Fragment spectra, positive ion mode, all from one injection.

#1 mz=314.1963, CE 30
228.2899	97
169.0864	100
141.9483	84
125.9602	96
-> Tentative composition C16H28NO5+. Another ion of the same compound would help confirm this. Much of the strong signal is not assigned to this ion. tR 1753 s.

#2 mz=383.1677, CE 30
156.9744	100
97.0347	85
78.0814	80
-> The ion is C17H28NaO8+. Another ion of the same compound would help confirm this. The spectrum may be mixed. tR 1753 s.

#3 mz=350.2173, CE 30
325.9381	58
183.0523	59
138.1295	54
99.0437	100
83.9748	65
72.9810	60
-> The ion is C16H32NO7+. This scan alone may not settle the call. Much of the strong signal is not assigned to this ion. tR 1754 s.

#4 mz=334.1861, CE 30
279.3117	26
153.0911	33	C9H13O2+
149.0594	32	C9H9O2+
131.0704	63	C6H11O3+
115.0757	28	C6H11O2+
113.0599	73	C6H9O2+
101.0597	50	C5H9O2+
97.0648	100	C6H9O+
84.9053	24
70.0779	29
68.9168	27
-> Likely formula C15H24O7 ([M+NH4]+, ion C15H28NO7+). This scan alone may not settle the call. (p = 0.75) The spectrum may be mixed. tR 1754 s.

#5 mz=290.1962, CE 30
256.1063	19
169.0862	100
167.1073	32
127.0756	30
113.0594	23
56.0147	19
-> Tentative composition C14H28NO5+. This scan alone may not settle the call. Much of the strong signal is not assigned to this ion. The spectrum may be mixed. tR 1754 s.

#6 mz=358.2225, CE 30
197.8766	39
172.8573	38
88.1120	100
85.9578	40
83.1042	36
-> Tentative composition C18H32NO6+. This scan alone may not settle the call. Much of the strong signal is not assigned to this ion. The spectrum may be mixed. tR 1754 s.

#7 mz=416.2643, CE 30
391.3502	34
281.1595	33	C12H25O7+
212.9124	33
174.9892	33
88.1118	100	C5H14N+
-> Tentative composition C21H38NO7+. Another ion of the same compound would help confirm this. (p = 0.75) The spectrum may be mixed. tR 1754 s.

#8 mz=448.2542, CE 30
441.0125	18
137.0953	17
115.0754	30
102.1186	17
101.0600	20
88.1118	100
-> Low-mass fragments fit 115.0754 C6H11O2+, 101.0600 C5H9O2+, 88.1118 C5H14N+. The spectrum may be mixed. tR 1754 s.

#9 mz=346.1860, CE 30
191.8022	66
179.9722	62
123.0801	78	C8H11O+
113.0598	100	C6H9O2+
-> Tentative composition C16H28NO7+. This scan alone may not settle the call. (p = 0.86) The spectrum may be mixed. tR 1754 s.

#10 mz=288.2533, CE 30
267.7290	30
264.8973	25
188.7741	25
183.0635	27
106.0862	100	C4H12NO2+
99.0432	27	C5H7O2+
88.0757	73	C4H10NO+
-> [M+H]+ of C16H33NO3; a weak lead is Lauryl diethanolamide, CCCCCCCCCCCC(=O)N(CCO)CCO or something close to it. (p = 0.65) The spectrum may be mixed. tR 1755 s.
Structure candidates for C16H33NO3 [M+H]+, most likely first: Lauryl diethanolamide, CCCCCCCCCCCC(=O)N(CCO)CCO: 49%; other: 51%

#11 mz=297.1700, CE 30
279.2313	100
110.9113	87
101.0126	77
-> Tentative composition C16H25O5+. This scan alone may not settle the call. Much of the strong signal is not assigned to this ion. The spectrum may be mixed. tR 1755 s.

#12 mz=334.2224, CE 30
131.0698	44	C6H11O3+
123.0796	31	C8H11O+
115.0752	34	C6H11O2+
113.0598	88	C6H9O2+
111.0439	38	C6H7O2+
109.0652	42	C7H9O+
101.0595	77	C5H9O2+
99.0440	54	C5H7O2+
97.0648	100	C6H9O+
69.0698	40	C5H9+
57.0336	41	C3H5O+
-> Tentative composition C16H32NO6+. (p = 0.66) The spectrum may be mixed. tR 1755 s.

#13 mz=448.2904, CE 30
183.1029	23
99.0440	43	C5H7O2+
97.0648	26	C6H9O+
88.1120	100
-> The ion is C22H42NO8+. This scan alone may not settle the call. (p = 0.91). tR 1755 s.

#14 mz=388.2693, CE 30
372.8192	21
302.8245	23
158.0297	20
111.1166	21	C8H15+
88.1119	100	C5H14N+
74.0961	46	C4H12N+
69.9793	21
-> Tentative composition C20H38NO6+. (p = 0.66) The spectrum may be mixed. tR 1755 s.

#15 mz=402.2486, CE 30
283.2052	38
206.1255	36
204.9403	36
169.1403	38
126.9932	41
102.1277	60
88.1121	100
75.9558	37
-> Tentative composition C20H36NO7+. This scan alone may not settle the call. Much of the strong signal is not assigned to this ion. The spectrum may be mixed. tR 1756 s.

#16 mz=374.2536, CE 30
235.1889	43
137.0279	41
90.9212	34
88.1120	100	C5H14N+
74.0964	63	C4H12N+
-> Tentative composition C19H36NO6+. (p = 0.74) The spectrum may be mixed. tR 1756 s.

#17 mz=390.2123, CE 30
382.7080	71
193.1877	71
149.0236	100	C8H5O3+
97.0643	80	C6H9O+
88.1119	96
59.0606	75
-> Tentative composition C18H32NO8+. This scan alone may not settle the call. (p = 0.80) The spectrum may be mixed. tR 1756 s.

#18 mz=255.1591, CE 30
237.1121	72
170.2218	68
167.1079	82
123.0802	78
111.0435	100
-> The ion is C14H23O4+. This scan alone may not settle the call. The spectrum may be mixed. tR 1756 s.

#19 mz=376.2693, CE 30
157.0858	45	C8H13O3+
155.0365	34
136.0278	34
101.0594	40	C5H9O2+
100.8548	33
99.0443	71	C5H7O2+
97.0646	72	C6H9O+
88.1121	100	C5H14N+
69.0385	41
69.0325	38	C4H5O+
-> The ion is C19H38NO6+. This scan alone may not settle the call. (p = 0.90) The spectrum may be mixed. tR 1756 s.

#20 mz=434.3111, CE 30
401.4431	41
215.2421	36
97.0647	43	C6H9O+
88.1120	100	C5H14N+
74.0964	77	C4H12N+
61.9235	34
50.0605	38
-> Tentative composition C22H44NO7+. Another ion of the same compound would help confirm this. (p = 0.76) The spectrum may be mixed. tR 1756 s.

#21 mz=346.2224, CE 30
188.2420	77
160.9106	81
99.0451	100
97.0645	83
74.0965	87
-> Tentative composition C17H32NO6+. This scan alone may not settle the call. tR 1757 s.

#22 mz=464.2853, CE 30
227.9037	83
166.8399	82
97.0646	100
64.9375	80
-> Tentative composition C22H42NO9+. Another ion of the same compound would help confirm this. Much of the strong signal is not assigned to this ion. tR 1757 s.

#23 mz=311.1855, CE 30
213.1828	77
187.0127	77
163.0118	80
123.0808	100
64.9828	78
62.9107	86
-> Tentative composition C17H27O5+. Another ion of the same compound would help confirm this. Much of the strong signal is not assigned to this ion. The spectrum may be mixed. tR 1758 s.

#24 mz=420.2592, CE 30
169.0861	34	C9H13O3+
157.0852	25	C8H13O3+
137.0958	23	C9H13O+
123.0802	58	C8H11O+
115.0752	60	C6H11O2+
113.0595	66	C6H9O2+
111.0802	39	C7H11O+
109.0648	26	C7H9O+
102.1279	23
101.0595	53	C5H9O2+
99.0800	24	C6H11O+
99.0438	91	C5H7O2+
97.0646	100	C6H9O+
95.0851	24	C7H11+
88.1119	65
74.0963	71
60.0807	31
59.0603	68
-> Tentative composition C20H38NO8+. (p = 0.88). tR 1758 s.

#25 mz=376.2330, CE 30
113.0597	100	C6H9O2+
103.0969	40
99.0440	67	C5H7O2+
97.0647	54	C6H9O+
88.1121	77	C5H14N+
59.0602	49
-> Tentative composition C18H34NO7+. This scan alone may not settle the call. (p = 0.87). tR 1758 s.

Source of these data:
Organism or sample type: Caenorhabditis elegans
Instrument: Thermo Orbitrap ID-X Tribrid
Medium: NGM plates with OP50, 51 mM NaCl
Genotype: osm-8(dr170) mutant
Method: positive mode lipidomics, C18
Material: whole worms (day 1 adults)
Time: day 1 adult
Run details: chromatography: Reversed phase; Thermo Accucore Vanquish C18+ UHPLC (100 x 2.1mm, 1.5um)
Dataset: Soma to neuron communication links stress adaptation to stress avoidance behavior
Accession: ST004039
